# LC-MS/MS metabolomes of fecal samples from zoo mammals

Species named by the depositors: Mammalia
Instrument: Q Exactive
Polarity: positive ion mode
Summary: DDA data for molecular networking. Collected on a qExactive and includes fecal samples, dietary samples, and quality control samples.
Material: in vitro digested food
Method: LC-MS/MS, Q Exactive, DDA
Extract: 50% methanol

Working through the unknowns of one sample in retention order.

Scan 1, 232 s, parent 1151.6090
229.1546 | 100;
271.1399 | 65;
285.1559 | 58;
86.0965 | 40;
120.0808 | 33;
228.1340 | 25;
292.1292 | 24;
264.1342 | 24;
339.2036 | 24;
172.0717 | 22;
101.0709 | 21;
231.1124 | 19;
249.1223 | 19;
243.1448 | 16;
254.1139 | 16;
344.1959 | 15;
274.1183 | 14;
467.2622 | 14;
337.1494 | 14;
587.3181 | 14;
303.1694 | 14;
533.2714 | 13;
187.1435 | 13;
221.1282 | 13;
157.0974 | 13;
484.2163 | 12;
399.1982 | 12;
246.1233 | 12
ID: By mass alone: 172.0717 C6H10N3O3+, 157.0974 C7H13N2O2+, 120.0808 C8H10N+, 101.0709 C4H9N2O+, 86.0965 C5H12N+. Possible markers: 120.0808 (phenylalanine immonium), 86.0965 (leucine or isoleucine immonium). No confident formula. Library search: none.

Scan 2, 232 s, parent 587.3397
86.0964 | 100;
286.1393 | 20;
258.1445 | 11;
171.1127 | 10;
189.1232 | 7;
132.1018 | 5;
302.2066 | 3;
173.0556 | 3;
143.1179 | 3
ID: Candidate ion formulas, none certain: C26H47N6O9+ (score 0.72, explains 97%). The first would be C26H46N6O9 as [M+H]+. If C26H47N6O9+: main product ions: 286.1393 C12H20N3O5+, 258.1445 C11H20N3O4+, 189.1232 C8H17N2O3+, 171.1127 C8H15N2O2+, 132.1018 C6H14NO2+, 86.0964 C5H12N+. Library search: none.

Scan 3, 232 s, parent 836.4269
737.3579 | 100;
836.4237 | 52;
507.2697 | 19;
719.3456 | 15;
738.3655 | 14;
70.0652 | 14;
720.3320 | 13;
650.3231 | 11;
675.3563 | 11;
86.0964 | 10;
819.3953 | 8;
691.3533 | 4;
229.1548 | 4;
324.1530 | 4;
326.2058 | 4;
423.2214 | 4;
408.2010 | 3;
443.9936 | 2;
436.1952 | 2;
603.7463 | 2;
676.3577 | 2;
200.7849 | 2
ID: Ion C39H59N9NaO10+, likely [M+Na]+ of C39H59N9O10; structure open. Another ion of the same compound would help confirm this.
Assigned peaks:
70.0652: C4H8N+
86.0964: C5H12N+
229.1548: C11H21N2O3+
650.3231: C26H45N9NaO9+
675.3563: C32H52N4NaO10+
691.3533: C33H48N8NaO7+
720.3320: C34H47N7NaO9+
737.3579: C34H50N8NaO9+
738.3655: C34H51N8NaO9+•
836.4237: C39H59N9NaO10+ precursor

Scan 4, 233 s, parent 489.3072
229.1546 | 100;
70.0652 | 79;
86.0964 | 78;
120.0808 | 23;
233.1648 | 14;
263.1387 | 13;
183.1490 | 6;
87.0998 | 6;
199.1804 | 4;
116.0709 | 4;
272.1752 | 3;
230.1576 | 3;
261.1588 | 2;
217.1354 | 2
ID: Ion C26H41N4O5+, likely [M+H]+ of C26H40N4O5; structure open. Class: Polypeptides.
Assigned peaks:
70.0652: C4H8N+
86.0964: C5H12N+
120.0808: C8H10N+
183.1490: C10H19N2O+
229.1546: C11H21N2O3+
233.1648: C14H21N2O+
263.1387: C14H19N2O3+

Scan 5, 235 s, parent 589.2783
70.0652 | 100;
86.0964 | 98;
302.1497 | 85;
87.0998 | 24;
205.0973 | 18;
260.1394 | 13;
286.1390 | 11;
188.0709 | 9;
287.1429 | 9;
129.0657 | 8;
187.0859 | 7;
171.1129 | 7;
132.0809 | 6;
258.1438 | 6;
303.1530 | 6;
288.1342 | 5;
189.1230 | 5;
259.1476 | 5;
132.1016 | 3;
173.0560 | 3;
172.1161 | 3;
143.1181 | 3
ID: By mass alone: 171.1129 C8H15N2O2+, 132.0809 C9H10N+, 129.0657 C5H9N2O2+, 86.0964 C5H12N+, 70.0652 C4H8N+. Possible markers: 86.0964 (leucine or isoleucine immonium), 70.0652 (proline immonium). No confident formula. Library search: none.

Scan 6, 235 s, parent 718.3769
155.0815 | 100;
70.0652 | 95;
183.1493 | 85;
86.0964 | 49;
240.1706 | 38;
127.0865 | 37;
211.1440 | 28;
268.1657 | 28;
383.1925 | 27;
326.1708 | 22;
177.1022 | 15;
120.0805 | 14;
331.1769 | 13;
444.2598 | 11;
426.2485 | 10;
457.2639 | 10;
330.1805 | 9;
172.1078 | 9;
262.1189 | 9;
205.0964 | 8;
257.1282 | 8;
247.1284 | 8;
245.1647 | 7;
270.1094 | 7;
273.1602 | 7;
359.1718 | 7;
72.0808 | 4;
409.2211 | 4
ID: Ion C34H52N7O10+, likely [M+H]+ of C34H51N7O10; structure open.
Assigned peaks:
70.0652: C4H8N+
72.0808: C4H10N+
86.0964: C5H12N+
120.0805: C8H10N+
127.0865: C6H11N2O+
155.0815: C7H11N2O2+
172.1078: C7H14N3O2+
177.1022: C10H13N2O+
183.1493: C10H19N2O+
205.0964: C11H13N2O2+
211.1440: C11H19N2O2+
240.1706: C12H22N3O2+
245.1647: C15H21N2O+
247.1284: C10H19N2O5+
257.1282: C15H17N2O2+
262.1189: C13H16N3O3+
268.1657: C13H22N3O3+
273.1602: C16H21N2O2+
326.1708: C15H24N3O5+
330.1805: C18H24N3O3+
331.1769: C17H23N4O3+
359.1718: C18H23N4O4+
383.1925: C17H27N4O6+
409.2211: C22H33O7+
426.2485: C22H36NO7+

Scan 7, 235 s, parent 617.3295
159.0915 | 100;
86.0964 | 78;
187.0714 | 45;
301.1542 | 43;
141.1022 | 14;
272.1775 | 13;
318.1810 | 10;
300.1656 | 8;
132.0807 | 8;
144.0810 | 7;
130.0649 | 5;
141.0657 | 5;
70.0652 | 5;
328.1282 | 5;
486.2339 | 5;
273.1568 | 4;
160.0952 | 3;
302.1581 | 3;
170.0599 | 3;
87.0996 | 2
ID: [M+H]+ of C30H44N6O8; a weak lead is CCC(C)C(NC(=O)C(Cc1c[nH]c2ccccc12)NC(=O)C(CCC(=O)O)NC(=O)C(N)CC(C)C)C(=O)NCC(=O)O or something close to it.
Assigned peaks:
70.0652: C4H8N+
86.0964: C5H12N+
130.0649: C9H8N+
132.0807: C9H10N+
141.0657: C6H9N2O2+
141.1022: C7H13N2O+
144.0810: C10H10N+
159.0915: C10H11N2+
187.0714: C7H11N2O4+
272.1775: C18H24O2+•
300.1656: C11H26NO8+
301.1542: C17H21N2O3+
318.1810: C17H24N3O3+
328.1282: C17H18N3O4+
486.2339: C24H32N5O6+

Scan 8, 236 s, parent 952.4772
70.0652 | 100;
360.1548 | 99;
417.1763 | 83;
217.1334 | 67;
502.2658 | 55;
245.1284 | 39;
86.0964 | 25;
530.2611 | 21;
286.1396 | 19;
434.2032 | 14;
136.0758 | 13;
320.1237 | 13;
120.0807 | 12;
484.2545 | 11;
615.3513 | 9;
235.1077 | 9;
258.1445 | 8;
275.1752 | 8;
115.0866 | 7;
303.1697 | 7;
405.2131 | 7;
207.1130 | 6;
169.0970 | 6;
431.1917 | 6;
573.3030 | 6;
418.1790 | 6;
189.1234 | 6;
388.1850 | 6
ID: Ion C46H66N9O13+, likely [M+H]+ of C46H65N9O13; structure open.
Assigned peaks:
70.0652: C4H8N+
86.0964: C5H12N+
115.0866: C5H11N2O+
120.0807: C8H10N+
136.0758: C8H10NO+
169.0970: C8H13N2O2+
189.1234: C8H17N2O3+
207.1130: C11H15N2O2+
217.1334: C13H17N2O+
235.1077: C12H15N2O3+
245.1284: C14H17N2O2+
258.1445: C11H20N3O4+
275.1752: C16H23N2O2+
286.1396: C12H20N3O5+
303.1697: C17H23N2O3+
320.1237: C15H18N3O5+
360.1548: C18H22N3O5+
405.2131: C20H29N4O5+

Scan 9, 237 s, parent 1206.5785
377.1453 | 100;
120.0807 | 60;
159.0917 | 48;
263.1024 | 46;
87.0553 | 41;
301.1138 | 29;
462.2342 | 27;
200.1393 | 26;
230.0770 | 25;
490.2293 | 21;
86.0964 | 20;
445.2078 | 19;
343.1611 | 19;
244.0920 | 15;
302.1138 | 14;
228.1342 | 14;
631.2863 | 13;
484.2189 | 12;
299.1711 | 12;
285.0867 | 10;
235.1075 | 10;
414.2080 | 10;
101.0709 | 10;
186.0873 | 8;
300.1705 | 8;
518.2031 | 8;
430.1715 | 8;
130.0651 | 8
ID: Tentative composition C56H80N13O17+.
Assigned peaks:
86.0964: C5H12N+
87.0553: C3H7N2O+
101.0709: C4H9N2O+
120.0807: C8H10N+
130.0651: C9H8N+
159.0917: C10H11N2+
186.0873: C7H12N3O3+
200.1393: C9H18N3O2+
228.1342: C10H18N3O3+
230.0770: C8H12N3O5+
235.1075: C12H15N2O3+
244.0920: C9H14N3O5+
263.1024: C13H15N2O4+
285.0867: C15H13N2O4+
299.1711: C13H23N4O4+
300.1705: C17H22N3O2+
343.1611: C14H23N4O6+
414.2080: C15H32N3O10+

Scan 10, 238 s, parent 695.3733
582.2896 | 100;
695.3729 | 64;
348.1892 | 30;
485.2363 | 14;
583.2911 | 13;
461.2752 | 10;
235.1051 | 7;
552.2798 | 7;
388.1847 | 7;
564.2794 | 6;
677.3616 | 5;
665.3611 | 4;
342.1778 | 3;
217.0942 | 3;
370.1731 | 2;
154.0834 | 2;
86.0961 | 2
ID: Ion C34H52N6NaO8+, likely [M+Na]+ of C34H52N6O8; structure open. Another ion of the same compound would help confirm this.
Assigned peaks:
235.1051: C10H16N2NaO3+
348.1892: C16H27N3NaO4+
388.1847: C18H27N3NaO5+
461.2752: C24H37N4O5+
564.2794: C28H39N5NaO6+
582.2896: C28H41N5NaO7+
677.3616: C34H50N6NaO7+
695.3729: C34H52N6NaO8+ precursor

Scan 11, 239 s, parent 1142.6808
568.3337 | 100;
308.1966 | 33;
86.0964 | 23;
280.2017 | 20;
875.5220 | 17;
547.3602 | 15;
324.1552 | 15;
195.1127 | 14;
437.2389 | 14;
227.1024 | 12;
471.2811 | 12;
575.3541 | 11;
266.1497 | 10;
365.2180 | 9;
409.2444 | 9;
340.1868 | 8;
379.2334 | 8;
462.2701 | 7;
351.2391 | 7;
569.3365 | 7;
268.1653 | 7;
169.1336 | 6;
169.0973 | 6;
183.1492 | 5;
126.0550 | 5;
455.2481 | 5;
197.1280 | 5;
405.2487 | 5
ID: By mass alone: 169.1336 C9H17N2O+, 169.0973 C8H13N2O2+, 126.0550 C6H8NO2+, 86.0964 C5H12N+. Possible markers: 86.0964 (leucine or isoleucine immonium). No confident formula. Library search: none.

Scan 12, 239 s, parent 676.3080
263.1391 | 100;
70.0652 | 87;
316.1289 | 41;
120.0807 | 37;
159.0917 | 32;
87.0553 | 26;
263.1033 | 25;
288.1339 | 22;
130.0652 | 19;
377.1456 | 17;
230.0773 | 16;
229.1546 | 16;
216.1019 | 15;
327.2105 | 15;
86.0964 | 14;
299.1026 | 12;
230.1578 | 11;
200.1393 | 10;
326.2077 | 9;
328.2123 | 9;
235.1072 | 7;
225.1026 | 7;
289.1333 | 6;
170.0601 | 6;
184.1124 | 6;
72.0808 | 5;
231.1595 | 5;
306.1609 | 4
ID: By mass alone: 159.0917 C10H11N2+, 130.0652 C9H8N+, 120.0807 C8H10N+, 87.0553 C3H7N2O+, 86.0964 C5H12N+, 72.0808 C4H10N+, 70.0652 C4H8N+. Possible markers: 159.0917 (tryptophan immonium), 130.0652 (indole methylene), 120.0807 (phenylalanine immonium). No confident formula. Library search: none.

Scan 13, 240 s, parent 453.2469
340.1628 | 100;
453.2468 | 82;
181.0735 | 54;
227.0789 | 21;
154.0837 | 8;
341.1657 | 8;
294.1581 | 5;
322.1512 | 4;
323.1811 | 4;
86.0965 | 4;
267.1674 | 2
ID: [M+Na]+ of C23H34N4O4; a weak lead is CCC(C)C(NC(=O)C(Cc1c[nH]c2ccccc12)NC(=O)C(N)CC(C)C)C(=O)O or something close to it.
Assigned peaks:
154.0837: C6H13NNaO2+
181.0735: C10H10N2Na+
227.0789: C11H12N2NaO2+
294.1581: C16H21N3NaO+
340.1628: C17H23N3NaO3+
453.2468: C23H34N4NaO4+ precursor

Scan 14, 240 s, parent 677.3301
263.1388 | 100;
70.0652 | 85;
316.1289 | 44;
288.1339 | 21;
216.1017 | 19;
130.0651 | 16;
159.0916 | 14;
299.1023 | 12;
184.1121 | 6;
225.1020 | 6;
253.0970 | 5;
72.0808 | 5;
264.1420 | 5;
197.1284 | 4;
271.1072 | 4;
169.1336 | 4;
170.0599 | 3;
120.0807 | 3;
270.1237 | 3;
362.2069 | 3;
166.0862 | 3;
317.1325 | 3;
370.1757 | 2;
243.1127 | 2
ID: Tentative composition C35H45N6O8+. Class: Polypeptides. This scan alone may not settle the call.
Assigned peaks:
70.0652: C4H8N+
72.0808: C4H10N+
130.0651: C9H8N+
159.0916: C10H11N2+
184.1121: C13H14N+
197.1284: C10H17N2O2+
216.1017: C13H14NO2+
225.1020: C14H13N2O+
253.0970: C15H13N2O2+
263.1388: C14H19N2O3+
288.1339: C15H18N3O3+
299.1023: C16H15N2O4+
316.1289: C16H18N3O4+

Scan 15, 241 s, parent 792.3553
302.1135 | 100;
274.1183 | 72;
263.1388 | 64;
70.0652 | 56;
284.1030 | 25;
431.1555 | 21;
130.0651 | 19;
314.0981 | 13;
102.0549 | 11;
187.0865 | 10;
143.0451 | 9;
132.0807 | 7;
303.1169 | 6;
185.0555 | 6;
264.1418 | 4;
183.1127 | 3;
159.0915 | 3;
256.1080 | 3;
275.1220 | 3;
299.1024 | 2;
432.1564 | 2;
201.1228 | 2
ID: By mass alone: 143.0451 C5H7N2O3+, 132.0807 C9H10N+, 130.0651 C9H8N+, 102.0549 C4H8NO2+, 70.0652 C4H8N+. Possible markers: 130.0651 (indole methylene), 70.0652 (proline immonium). No confident formula. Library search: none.
